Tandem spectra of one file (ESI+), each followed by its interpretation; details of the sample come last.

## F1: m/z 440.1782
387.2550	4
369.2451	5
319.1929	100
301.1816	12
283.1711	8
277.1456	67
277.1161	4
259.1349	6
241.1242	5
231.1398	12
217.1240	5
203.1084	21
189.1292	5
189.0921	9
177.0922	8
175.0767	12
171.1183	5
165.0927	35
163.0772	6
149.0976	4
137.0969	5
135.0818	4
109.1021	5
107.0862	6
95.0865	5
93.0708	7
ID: By mass alone: 109.1021 C8H13+, 107.0862 C8H11+, 93.0708 C7H9+. Elutes at 5.3 min.

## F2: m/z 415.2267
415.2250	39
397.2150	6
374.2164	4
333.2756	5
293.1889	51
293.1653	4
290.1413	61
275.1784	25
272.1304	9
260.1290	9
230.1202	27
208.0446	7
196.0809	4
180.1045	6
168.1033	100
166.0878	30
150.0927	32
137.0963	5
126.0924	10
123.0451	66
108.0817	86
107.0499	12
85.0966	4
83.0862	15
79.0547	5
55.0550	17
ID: Ion formula probably C23H31N2O5+. Elutes at 5.3 min.

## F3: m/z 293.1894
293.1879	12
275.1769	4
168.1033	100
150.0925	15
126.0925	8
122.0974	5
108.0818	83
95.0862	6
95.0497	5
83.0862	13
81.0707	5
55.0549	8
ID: Ion formula probably C16H25N2O3+. A better scan would help confirm this. Elutes at 5.3 min.

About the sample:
Species: Mus musculus
MS platform: Q Exactive
Study: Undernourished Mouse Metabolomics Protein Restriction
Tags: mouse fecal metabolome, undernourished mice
